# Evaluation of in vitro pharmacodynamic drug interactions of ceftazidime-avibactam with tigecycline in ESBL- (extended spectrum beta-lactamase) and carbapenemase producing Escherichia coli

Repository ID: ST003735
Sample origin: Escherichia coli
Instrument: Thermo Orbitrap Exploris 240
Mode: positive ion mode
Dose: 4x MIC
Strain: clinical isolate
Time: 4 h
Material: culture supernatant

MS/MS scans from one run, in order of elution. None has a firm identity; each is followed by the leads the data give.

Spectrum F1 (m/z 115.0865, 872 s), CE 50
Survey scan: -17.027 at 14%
70.0651 100 C4H8N+ loss of CH3NO
115.0870 8 C5H11N2O+ (precursor)
Annotation: Ion formula C5H11N2O+; adduct and structure open. Likely class: Carboxylic acids and derivatives. (p = 1.00).
Ranked candidates: Ornithine, NCCCC(N)C(=O)O as [M+H-H2O]+, p=0.30; prolinamide, NC(=O)C1CCCN1 as [M+H]+, p=0.07; 3-aminopiperidin-2-one, NC1CCCNC1=O as [M+H]+, p=0.04; something else, p=0.59

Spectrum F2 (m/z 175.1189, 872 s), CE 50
60.0555 28
70.0650 100 C4H8N+
72.0807 21 C4H10N+
112.0762 15
143.9895 10
146.9106 12
Annotation: [M+H]+ of C6H14N4O2, probably Arginine, NC(N)=NCCCC(N)C(=O)O. Likely class: Carboxylic acids and derivatives. (p = 0.86) The spectrum may be mixed.
Ranked candidates for C6H14N4O2 [M+H]+: Arginine, NC(N)=NCCCC(N)C(=O)O, p=0.86; something else, p=0.14

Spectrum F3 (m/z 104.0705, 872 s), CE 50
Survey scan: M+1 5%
56.0494 100 C3H6N+ loss of CH4O2
58.0652 11 C3H8N+ loss of CH2O2
61.0105 48
87.0443 7 C4H7O2+ loss of NH3
87.0999 22
104.0707 10 C4H10NO2+ (precursor)
Annotation: C4H10NO2+; most likely C4H9NO2 as [M+H]+. No structure assigned. (p = 0.85).
Ranked candidates for C4H9NO2 [M+H]+: (3-aminooxetan-3-yl)methanol, NC1(CO)COC1, p=0.11; something else, p=0.89

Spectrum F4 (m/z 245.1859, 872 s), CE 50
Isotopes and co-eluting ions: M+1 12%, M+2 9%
70.0651 14 C4H8N+
84.0806 5 C5H10N+
86.0963 100 C5H12N+
100.0758 6 C5H10NO+
112.1127 4 C7H14N+
120.0814 6 C8H10N+
Annotation: Tentatively H-Leu-Ile-OH, CCC(C)C(NC(=O)C(N)CC(C)C)C(=O)O or a related isomer (C12H24N2O3, [M+H]+). (p = 0.57)

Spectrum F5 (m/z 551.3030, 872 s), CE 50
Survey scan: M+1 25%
69.0081 28 C2HN2O+
70.0651 47 C4H8N+
84.0809 100 C5H10N+
203.2215 28
233.8385 29
259.1296 30
320.6779 26
Annotation: C22H43N6O10+; most likely C11H21N3O5 as [2M+H]+. No structure assigned. Likely class: Carboxylic acids and derivatives. This ion alone may not settle the call. (p = 0.86)

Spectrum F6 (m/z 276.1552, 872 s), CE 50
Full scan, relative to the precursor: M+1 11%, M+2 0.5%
84.0807 100 C5H10N+
85.0839 32
86.0871 9
129.1026 5 C6H13N2O+
Annotation: Tentatively lysylglutamic acid, NCCCCC(N)C(=O)NC(CCC(=O)O)C(=O)O or a related isomer (C11H21N3O5, [M+H]+). Likely class: Carboxylic acids and derivatives. (p = 0.50).
Ranked candidates for C11H21N3O5 [M+H]+: lysylglutamic acid, NCCCCC(N)C(=O)NC(CCC(=O)O)C(=O)O, p=0.50; gamma-Glutamyllysine, NCCCCC(NC(=O)CCC(N)C(=O)O)C(=O)O, p=0.03; something else, p=0.47

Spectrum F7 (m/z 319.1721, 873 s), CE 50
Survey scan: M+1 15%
70.0651 100 C4H8N+
84.0810 58 C5H10N+
97.9018 44
116.0706 67 C5H10NO2+
175.1206 58
194.8979 55
Annotation: C11H23N6O5+; most likely C11H22N6O5 as [M+H]+. No structure assigned. Likely class: Polypeptides. A better scan would help confirm this. (p = 0.93).
Ranked candidates for C11H22N6O5 [M+H]+: Gly-Ser-Arg, NCC(=O)NC(CO)C(=O)NC(CCCN=C(N)N)C(=O)O, p=0.32; something else, p=0.68

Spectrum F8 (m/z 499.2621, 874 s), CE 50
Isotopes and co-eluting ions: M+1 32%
70.0649 100 C4H8N+
112.0873 38 C5H10N3+
157.1065 20
454.2876 23
499.2635 56 C20H35N8O7+ (precursor)
Annotation: C20H35N8O7+; most likely C20H34N8O7 as [M+H]+. No structure assigned. A better scan would help confirm this. (p = 0.90).
Ranked candidates for C20H34N8O7 [M+H]+: N=C(N)NCCCC(N)C(=O)NCC(=O)N1CCCC1C(=O)N1CC(O)CC1C(=O)NCC(=O)O (in silico), p=0.14; something else, p=0.86

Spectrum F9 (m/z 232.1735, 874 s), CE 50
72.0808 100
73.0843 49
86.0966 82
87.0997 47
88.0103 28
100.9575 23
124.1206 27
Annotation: Tentatively ValylIsoleucine, CCC(C)C(NC(=O)C(N)C(C)C)C(=O)O or a related isomer (C11H22N2O3, [M+H]+). Likely class: Carboxylic acids and derivatives. What was isolated is the M+1 isotope of that ion. (p = 0.51)

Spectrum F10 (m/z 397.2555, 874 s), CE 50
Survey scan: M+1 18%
84.0807 62 C5H10N+
86.0963 7 C5H12N+
95.0603 5 C5H7N2+
110.0712 84 C5H8N3+
129.1021 24 C6H13N2O+
156.0767 100 C6H10N3O2+
197.1648 5 C11H21N2O+
269.1605 8 C12H21N4O3+
Annotation: Tentatively CC(C)CC(NC(=O)C(Cc1cnc[nH]1)NC(=O)C(N)CCCCN)C(=O)O or a related isomer (C18H32N6O4, [M+H]+). (p = 0.53)

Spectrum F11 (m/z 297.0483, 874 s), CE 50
70.0287 47 C3H4NO+
84.0442 31 C4H6NO+
104.9382 16
110.0710 30
115.1389 15
116.0344 100 C4H6NO3+
199.0719 25 C8H11N2O4+ loss of H3PO4
Annotation: Best ion formula, uncertain: C8H14N2O8P+. (p = 0.59).
Ranked candidates for C8H13N2O8P [M+H]+: O=C1CCC(C(=O)NC(COP(=O)(O)O)C(=O)O)N1 (in silico), p=0.16; something else, p=0.84

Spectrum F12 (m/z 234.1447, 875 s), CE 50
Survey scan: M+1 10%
60.0443 33 C2H6NO+
84.0807 100 C5H10N+
129.1022 26 C6H13N2O+
130.0862 27 C6H12NO2+
147.1128 14 C6H15N2O2+ loss of C3H5NO2
Annotation: Likely Seryl-lysine, NCCCCC(NC(=O)C(N)CO)C(=O)O or a close isomer (C9H19N3O4, [M+H]+). (p = 0.78).
Ranked candidates for C9H19N3O4 [M+H]+: Seryl-lysine, NCCCCC(NC(=O)C(N)CO)C(=O)O, p=0.78; something else, p=0.22

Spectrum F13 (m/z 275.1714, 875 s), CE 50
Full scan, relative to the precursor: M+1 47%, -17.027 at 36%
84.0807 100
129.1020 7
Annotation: Fragments with one fitting formula: 129.1020 C6H13N2O+, 84.0807 C5H10N+. Often a marker: 84.0807 (lysine or pipecolate immonium); isomers are possible. No confident formula. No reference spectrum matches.

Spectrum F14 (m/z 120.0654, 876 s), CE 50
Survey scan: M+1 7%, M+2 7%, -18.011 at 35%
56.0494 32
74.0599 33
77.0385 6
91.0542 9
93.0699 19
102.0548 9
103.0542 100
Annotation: Ion formula C4H10NO3+; adduct and structure open.

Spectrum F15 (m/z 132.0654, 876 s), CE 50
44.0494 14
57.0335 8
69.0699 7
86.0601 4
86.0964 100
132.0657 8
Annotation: Ion formula C5H10NO3+; adduct and structure open. Some main peaks are unassigned, so the spectrum may be mixed. The spectrum may be mixed.
